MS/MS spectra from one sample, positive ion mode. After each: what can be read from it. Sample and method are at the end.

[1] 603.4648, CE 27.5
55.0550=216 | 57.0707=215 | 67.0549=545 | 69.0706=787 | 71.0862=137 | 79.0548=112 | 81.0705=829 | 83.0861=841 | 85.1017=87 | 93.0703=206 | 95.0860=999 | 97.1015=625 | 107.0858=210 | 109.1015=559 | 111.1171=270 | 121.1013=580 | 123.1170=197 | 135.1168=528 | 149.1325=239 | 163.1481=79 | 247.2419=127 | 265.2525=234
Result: Fragments with one fitting formula: 111.1171 C8H15+, 109.1015 C8H13+, 107.0858 C8H11+, 97.1015 C7H13+, 95.0860 C7H11+, 93.0703 C7H9+, 85.1017 C6H13+, 83.0861 C6H11+, 81.0705 C6H9+, 79.0548 C6H7+, 71.0862 C5H11+, 69.0706 C5H9+, 67.0549 C5H7+, 57.0707 C4H9+, 55.0550 C4H7+. The spectrum may be mixed. Retention 21.4 min.

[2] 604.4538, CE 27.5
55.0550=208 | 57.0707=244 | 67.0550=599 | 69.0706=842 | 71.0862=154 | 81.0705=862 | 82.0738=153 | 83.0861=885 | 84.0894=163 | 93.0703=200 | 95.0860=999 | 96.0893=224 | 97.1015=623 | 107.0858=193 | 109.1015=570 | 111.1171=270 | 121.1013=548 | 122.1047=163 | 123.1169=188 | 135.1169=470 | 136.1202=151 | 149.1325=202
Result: Fragments with one fitting formula: 111.1171 C8H15+, 109.1015 C8H13+, 107.0858 C8H11+, 97.1015 C7H13+, 95.0860 C7H11+, 93.0703 C7H9+, 83.0861 C6H11+, 81.0705 C6H9+, 71.0862 C5H11+, 69.0706 C5H9+, 67.0550 C5H7+, 57.0707 C4H9+, 55.0550 C4H7+. Formula candidates: C31H62N3O8+ (86% of fragment height). The spectrum may be mixed. Retention 21.4 min.

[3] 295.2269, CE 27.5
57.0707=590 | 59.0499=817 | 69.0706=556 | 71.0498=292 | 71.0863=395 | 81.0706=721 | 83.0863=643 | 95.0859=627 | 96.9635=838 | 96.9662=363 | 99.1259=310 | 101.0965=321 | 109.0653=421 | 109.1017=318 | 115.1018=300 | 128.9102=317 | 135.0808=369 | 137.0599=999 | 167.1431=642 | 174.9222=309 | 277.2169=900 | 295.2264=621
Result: Likely formula C18H30O3 ([M+H]+, ion C18H31O3+). Retention 21.4 min.
Chance of each structure for C18H30O3 [M+H]+: 0.06 Plakortoxide B, CCCCC(CC)CC1(CC)OC1C1(CC)C=CC(=O)O1; 0.94 not listed
Peak formulas, by exact mass: m/z 295.2264 C18H31O3+ precursor; m/z 277.2169 C18H29O2+ (loss of H2O); m/z 167.1431 C11H19O+; m/z 137.0599 C8H9O2+; m/z 135.0808 C9H11O+; m/z 109.1017 C8H13+; m/z 109.0653 C7H9O+; m/z 101.0965 C6H13O+; m/z 95.0859 C7H11+; m/z 83.0863 C6H11+; m/z 81.0706 C6H9+; m/z 71.0863 C5H11+; m/z 71.0498 C4H7O+; m/z 69.0706 C5H9+; m/z 59.0499 C3H7O+; m/z 57.0707 C4H9+

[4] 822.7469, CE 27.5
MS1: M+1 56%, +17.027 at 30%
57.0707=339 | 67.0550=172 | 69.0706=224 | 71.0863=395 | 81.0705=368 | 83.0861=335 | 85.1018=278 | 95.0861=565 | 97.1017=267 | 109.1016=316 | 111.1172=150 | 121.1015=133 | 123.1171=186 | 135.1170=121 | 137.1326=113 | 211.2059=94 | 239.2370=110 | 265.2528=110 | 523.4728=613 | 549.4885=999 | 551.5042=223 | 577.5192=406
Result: Best ion formula, uncertain: C51H98NO6+. Retention 21.4 min.

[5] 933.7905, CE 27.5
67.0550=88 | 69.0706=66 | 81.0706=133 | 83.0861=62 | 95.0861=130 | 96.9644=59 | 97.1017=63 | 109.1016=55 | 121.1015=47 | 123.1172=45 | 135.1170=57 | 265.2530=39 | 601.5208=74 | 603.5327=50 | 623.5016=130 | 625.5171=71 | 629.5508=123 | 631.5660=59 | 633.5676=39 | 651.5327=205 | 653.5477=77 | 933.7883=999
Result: Ion formula C59H106NaO6+; adduct and structure open. Likely class: Glycerolipids. This ion alone may not settle the call. Retention 21.4 min.
Peak formulas, by exact mass: m/z 933.7883 C59H106NaO6+ precursor; m/z 631.5660 C39H76NaO4+; m/z 625.5171 C39H70NaO4+; m/z 623.5016 C39H68NaO4+; m/z 603.5327 C37H72NaO4+; m/z 265.2530 C18H33O+; m/z 109.1016 C8H13+; m/z 97.1017 C7H13+; m/z 95.0861 C7H11+; m/z 83.0861 C6H11+; m/z 81.0706 C6H9+; m/z 69.0706 C5H9+; m/z 67.0550 C5H7+

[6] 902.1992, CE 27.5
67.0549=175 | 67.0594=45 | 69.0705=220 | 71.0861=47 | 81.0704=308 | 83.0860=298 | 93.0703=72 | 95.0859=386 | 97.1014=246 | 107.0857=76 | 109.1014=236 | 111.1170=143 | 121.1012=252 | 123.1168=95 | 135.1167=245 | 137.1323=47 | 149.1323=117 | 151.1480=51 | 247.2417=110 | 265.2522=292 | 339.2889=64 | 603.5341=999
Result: Fragments with one fitting formula: 111.1170 C8H15+, 109.1014 C8H13+, 107.0857 C8H11+, 97.1014 C7H13+, 95.0859 C7H11+, 93.0703 C7H9+, 83.0860 C6H11+, 81.0704 C6H9+, 69.0705 C5H9+, 67.0549 C5H7+. The spectrum may be mixed. Retention 21.4 min.

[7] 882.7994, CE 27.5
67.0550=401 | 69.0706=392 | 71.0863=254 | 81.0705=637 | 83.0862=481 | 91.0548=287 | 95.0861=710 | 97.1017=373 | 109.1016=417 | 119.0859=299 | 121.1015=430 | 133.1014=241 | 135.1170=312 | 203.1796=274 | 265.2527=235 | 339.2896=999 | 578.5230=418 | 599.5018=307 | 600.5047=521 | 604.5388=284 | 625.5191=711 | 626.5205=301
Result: Fragments with one fitting formula: 133.1014 C10H13+, 119.0859 C9H11+, 109.1016 C8H13+, 97.1017 C7H13+, 95.0861 C7H11+, 91.0548 C7H7+, 83.0862 C6H11+, 81.0705 C6H9+, 71.0863 C5H11+, 69.0706 C5H9+, 67.0550 C5H7+. Possible markers: 91.0548 (benzyl or tropylium). Retention 21.4 min.

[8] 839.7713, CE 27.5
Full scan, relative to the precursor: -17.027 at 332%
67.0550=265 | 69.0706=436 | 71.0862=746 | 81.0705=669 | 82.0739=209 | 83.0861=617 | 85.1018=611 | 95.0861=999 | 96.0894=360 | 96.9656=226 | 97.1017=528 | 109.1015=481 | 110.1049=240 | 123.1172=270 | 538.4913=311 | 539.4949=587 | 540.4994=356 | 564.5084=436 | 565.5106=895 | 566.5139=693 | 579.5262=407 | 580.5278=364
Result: Fragments with one fitting formula: 109.1015 C8H13+, 97.1017 C7H13+, 95.0861 C7H11+, 85.1018 C6H13+, 83.0861 C6H11+, 81.0705 C6H9+, 71.0862 C5H11+, 69.0706 C5H9+, 67.0550 C5H7+. Retention 21.4 min.

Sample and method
Organism: Homo sapiens
MS platform: Thermo Q Exactive Orbitrap
Preparation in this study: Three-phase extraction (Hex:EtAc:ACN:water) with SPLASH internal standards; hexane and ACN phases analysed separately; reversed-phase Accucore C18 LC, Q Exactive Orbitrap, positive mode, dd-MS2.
This injection: material: adipose tissue; clinical group: healthy; extract: hexane phase (neutral lipids); extraction phase: HEX; chromatography: Reversed phase; Thermo Accucore C18 (150 x 2.1mm,2.6um)
Title: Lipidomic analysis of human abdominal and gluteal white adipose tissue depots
